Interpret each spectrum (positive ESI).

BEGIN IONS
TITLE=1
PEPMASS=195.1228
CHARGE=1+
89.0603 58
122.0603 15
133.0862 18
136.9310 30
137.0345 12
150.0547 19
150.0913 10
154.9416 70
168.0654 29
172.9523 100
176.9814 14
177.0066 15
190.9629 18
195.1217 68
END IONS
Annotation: By mass alone: 150.0913 C9H12NO+, 133.0862 C6H13O3+, 122.0603 C7H8NO+, 89.0603 C4H9O2+. Possible markers: 133.0862 (polyethylene glycol unit), 89.0603 (polyethylene glycol unit). Retention 463 s.

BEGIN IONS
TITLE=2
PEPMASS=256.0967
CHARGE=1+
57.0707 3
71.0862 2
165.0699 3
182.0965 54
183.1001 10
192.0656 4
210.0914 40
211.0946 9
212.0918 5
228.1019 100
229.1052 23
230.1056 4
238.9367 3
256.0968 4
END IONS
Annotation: Tentative composition C15H14NO3+. (p = 0.77). Retention 423 s.
Peaks:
  m/z 256.0968 precursor
  m/z 228.1019 C14H14NO2+ loss of CO
  m/z 210.0914 C14H12NO+ loss of CH2O2
  m/z 182.0965 C13H12N+ loss of C2H2O3

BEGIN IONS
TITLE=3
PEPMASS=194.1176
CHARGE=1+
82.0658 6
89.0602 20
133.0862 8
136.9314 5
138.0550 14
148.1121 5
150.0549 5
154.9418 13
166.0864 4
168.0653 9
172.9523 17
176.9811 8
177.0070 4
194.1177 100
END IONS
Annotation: Likely formula C11H15NO2 ([M+H]+, ion C11H16NO2+). Retention 424 s.

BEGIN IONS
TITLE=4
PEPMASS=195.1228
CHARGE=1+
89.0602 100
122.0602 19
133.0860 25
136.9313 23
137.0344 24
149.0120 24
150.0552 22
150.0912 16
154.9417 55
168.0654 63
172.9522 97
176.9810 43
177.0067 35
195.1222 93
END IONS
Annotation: By mass alone: 150.0912 C9H12NO+, 133.0860 C6H13O3+, 122.0602 C7H8NO+, 89.0602 C4H9O2+. Possible markers: 133.0860 (polyethylene glycol unit), 89.0602 (polyethylene glycol unit). Retention 406 s.

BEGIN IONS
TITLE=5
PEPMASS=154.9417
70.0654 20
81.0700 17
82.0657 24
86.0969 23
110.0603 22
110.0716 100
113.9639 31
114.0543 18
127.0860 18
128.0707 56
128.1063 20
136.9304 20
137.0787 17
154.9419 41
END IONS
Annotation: Precursor loses H2O to 136.9304. Retention 455 s.

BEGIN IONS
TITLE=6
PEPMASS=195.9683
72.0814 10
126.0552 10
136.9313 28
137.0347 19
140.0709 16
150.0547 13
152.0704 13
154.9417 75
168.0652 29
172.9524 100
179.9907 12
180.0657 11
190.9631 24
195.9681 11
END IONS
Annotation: Unknown. Retention 470 s.

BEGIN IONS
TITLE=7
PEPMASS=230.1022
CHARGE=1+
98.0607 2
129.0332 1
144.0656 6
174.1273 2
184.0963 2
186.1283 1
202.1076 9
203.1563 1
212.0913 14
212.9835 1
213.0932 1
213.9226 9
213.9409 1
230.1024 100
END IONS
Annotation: Likely formula C10H15NO5 ([M+H]+, ion C10H16NO5+). (p = 0.74). Retention 425 s.
Peaks:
  m/z 230.1024 precursor
  m/z 212.0913 C10H14NO4+ loss of H2O
  m/z 202.1076 C9H16NO4+ loss of CO
  m/z 184.0963 C9H14NO3+ loss of CH2O2
  m/z 144.0656 C6H10NO3+ loss of C4H6O2
  m/z 129.0332 C9H5O+
  m/z 98.0607 C5H8NO+

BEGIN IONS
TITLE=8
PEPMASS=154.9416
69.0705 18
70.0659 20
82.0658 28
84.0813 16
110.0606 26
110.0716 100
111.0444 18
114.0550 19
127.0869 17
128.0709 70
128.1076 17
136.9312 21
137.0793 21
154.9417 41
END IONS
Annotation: Precursor loses H2O to 136.9312. Retention 429 s.

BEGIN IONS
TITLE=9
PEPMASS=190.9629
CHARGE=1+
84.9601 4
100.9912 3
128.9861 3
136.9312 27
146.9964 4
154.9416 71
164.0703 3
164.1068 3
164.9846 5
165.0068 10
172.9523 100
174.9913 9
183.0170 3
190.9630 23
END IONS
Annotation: Likely inorganic or metal-containing ion. (p = 0.80). Retention 414 s.

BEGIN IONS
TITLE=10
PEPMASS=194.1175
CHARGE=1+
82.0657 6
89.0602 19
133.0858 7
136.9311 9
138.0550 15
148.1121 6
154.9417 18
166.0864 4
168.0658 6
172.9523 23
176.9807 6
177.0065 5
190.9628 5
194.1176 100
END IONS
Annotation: Likely formula C11H15NO2 ([M+H]+, ion C11H16NO2+). Retention 452 s.

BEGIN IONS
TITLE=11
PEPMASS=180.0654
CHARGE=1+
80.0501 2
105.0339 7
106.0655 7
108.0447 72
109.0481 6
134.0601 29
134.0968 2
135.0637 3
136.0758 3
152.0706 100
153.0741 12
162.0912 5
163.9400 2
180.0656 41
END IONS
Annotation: Likely formula C9H9NO3 ([M+H]+, ion C9H10NO3+). (p = 0.90). Retention 443 s.
Peaks:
  m/z 180.0656 precursor
  m/z 152.0706 C8H10NO2+ loss of CO
  m/z 134.0601 C8H8NO+ loss of CH2O2
  m/z 108.0447 C6H6NO+ loss of C3H4O2
  m/z 106.0655 C7H8N+ loss of C2H2O3
  m/z 105.0339 C7H5O+ loss of C2H5NO2

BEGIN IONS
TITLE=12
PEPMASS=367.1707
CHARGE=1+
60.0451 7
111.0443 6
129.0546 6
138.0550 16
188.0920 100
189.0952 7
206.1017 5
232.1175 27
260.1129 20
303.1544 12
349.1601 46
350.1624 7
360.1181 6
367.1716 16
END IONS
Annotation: By mass alone: 138.0550 C7H8NO2+, 129.0546 C6H9O3+, 111.0443 C6H7O2+, 60.0451 C2H6NO+. Retention 445 s.

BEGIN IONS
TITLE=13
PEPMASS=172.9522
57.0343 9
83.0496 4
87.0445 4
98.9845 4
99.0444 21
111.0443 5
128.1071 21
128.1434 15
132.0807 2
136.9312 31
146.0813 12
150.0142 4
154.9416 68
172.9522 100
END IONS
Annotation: Precursor loses H2O to 154.9416. Retention 452 s.

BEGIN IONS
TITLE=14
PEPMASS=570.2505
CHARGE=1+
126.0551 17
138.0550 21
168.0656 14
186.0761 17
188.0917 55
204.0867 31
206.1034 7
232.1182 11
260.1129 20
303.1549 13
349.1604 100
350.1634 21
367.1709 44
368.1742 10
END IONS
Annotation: By mass alone: 168.0656 C8H10NO3+, 138.0550 C7H8NO2+, 126.0551 C6H8NO2+. Retention 444 s.

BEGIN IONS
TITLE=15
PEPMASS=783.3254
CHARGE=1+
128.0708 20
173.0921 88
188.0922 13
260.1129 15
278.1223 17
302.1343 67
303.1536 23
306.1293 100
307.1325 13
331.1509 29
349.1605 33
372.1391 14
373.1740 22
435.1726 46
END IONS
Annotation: By mass alone: 173.0921 C7H13N2O3+, 128.0708 C6H10NO2+. Retention 450 s.

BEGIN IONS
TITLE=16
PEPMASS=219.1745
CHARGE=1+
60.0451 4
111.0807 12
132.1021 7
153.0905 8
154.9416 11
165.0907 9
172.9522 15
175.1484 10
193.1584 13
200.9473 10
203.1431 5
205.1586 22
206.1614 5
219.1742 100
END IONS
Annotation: Composition C15H23O+; not identified further. Retention 410 s.

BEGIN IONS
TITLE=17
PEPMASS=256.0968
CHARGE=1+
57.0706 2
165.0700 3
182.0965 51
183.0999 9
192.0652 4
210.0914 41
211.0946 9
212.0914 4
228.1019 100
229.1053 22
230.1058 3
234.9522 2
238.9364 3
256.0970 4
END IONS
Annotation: Tentative composition C15H14NO3+. (p = 0.77). Retention 464 s.
Peaks:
  m/z 256.0970 precursor
  m/z 228.1019 C14H14NO2+ loss of CO
  m/z 210.0914 C14H12NO+ loss of CH2O2
  m/z 182.0965 C13H12N+ loss of C2H2O3

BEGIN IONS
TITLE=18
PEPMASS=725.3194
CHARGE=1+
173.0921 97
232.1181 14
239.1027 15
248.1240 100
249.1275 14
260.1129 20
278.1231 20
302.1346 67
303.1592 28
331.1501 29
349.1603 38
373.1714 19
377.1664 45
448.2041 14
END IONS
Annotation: Formula candidates: C35H45N6O11+, score 0.22. By mass alone: 173.0921 C7H13N2O3+. Retention 446 s.

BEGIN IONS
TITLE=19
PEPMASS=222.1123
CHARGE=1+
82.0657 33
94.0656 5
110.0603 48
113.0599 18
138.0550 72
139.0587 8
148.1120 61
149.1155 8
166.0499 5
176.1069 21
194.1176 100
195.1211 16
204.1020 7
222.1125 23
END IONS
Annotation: Likely formula C12H15NO3 ([M+H]+, ion C12H16NO3+). (p = 0.82). Retention 426 s.
Peaks:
  m/z 222.1125 precursor
  m/z 204.1020 C12H14NO2+ loss of H2O
  m/z 194.1176 C11H16NO2+ loss of CO
  m/z 176.1069 C11H14NO+ loss of CH2O2
  m/z 166.0499 C8H8NO3+ loss of C4H8
  m/z 148.1120 C10H14N+ loss of C2H2O3
  m/z 138.0550 C7H8NO2+ loss of C5H8O
  m/z 113.0599 C6H9O2+
  m/z 110.0603 C6H8NO+
  m/z 94.0656 C6H8N+
  m/z 82.0657 C5H8N+

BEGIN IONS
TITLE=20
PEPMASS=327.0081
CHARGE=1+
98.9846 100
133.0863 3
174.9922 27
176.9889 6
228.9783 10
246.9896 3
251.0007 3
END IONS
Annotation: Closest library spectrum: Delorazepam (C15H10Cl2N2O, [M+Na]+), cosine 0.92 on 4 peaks; too weak to name it. Retention 460 s.

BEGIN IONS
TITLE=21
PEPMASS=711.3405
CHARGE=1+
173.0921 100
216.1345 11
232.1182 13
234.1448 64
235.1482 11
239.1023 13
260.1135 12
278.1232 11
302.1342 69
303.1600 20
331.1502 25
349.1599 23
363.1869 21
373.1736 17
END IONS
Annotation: Formula candidates: C35H47N6O10+, score 0.23. By mass alone: 173.0921 C7H13N2O3+. Retention 451 s.

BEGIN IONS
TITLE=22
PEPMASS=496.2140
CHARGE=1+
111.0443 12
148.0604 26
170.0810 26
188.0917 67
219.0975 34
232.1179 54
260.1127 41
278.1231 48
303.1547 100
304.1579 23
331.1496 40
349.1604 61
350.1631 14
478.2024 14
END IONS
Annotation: Formula candidates: C23H34N3O7S+, score 0.25. By mass alone: 111.0443 C6H7O2+. Retention 429 s.

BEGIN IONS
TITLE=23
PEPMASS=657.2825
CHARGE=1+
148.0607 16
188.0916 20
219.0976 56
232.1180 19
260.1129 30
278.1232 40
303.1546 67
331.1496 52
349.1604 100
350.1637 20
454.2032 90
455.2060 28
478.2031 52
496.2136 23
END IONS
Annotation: Formula candidates: C35H42N2NaO9+, score 0.08. By mass alone: 148.0607 C5H10NO4+. Retention 434 s.

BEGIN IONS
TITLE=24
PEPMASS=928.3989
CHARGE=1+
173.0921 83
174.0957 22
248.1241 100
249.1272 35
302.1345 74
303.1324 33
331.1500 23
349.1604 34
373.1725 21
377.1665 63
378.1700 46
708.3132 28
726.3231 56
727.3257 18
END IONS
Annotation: By mass alone: 173.0921 C7H13N2O3+. Retention 444 s.

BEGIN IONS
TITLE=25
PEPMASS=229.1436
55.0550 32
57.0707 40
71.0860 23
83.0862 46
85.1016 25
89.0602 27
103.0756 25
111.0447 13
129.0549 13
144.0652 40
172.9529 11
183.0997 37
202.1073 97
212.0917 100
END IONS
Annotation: Tentative composition C10H22NaO4+. This spectrum alone may not be enough to confirm it. Retention 408 s.

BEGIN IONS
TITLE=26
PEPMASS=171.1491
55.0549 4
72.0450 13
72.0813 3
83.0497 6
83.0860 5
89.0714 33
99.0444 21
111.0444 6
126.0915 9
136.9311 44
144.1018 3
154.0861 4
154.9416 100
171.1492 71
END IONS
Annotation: By mass alone: 126.0915 C7H12NO+, 89.0714 C3H9N2O+, 83.0497 C5H7O+, 72.0450 C3H6NO+. Retention 432 s.

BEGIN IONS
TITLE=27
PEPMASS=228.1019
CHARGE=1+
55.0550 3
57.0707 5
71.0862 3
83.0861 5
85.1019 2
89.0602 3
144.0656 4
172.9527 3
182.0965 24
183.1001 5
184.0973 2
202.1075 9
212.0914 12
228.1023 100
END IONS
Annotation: Likely formula C14H13NO2 ([M+H]+, ion C14H14NO2+). Retention 458 s.

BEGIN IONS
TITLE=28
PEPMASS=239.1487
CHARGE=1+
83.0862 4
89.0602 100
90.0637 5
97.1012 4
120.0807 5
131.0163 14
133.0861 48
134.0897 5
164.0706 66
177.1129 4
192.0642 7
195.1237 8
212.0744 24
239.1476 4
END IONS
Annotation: By mass alone: 133.0861 C6H13O3+, 120.0807 C8H10N+, 89.0602 C4H9O2+. Possible markers: 133.0861 (polyethylene glycol unit), 89.0602 (polyethylene glycol unit). Retention 431 s.

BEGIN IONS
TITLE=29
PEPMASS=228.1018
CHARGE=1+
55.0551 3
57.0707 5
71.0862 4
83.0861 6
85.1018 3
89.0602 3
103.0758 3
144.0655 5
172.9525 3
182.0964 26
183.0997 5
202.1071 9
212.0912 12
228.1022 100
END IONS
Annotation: Likely formula C14H13NO2 ([M+H]+, ion C14H14NO2+). Retention 430 s.

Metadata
Sample origin: Clostridium difficile
MS platform: UHPLC dionex 3000- qExactive Focus
Genotype: csfV ΔpgdA ΔpgdB triple mutant
Medium: sporulation medium
Time: 6 h exponential growth
Material: peptidoglycan muropeptides from vegetative cells
Strain: 630Δerm
Data set: 2020 LCMS CdifficilePGs deacetylation
Accession: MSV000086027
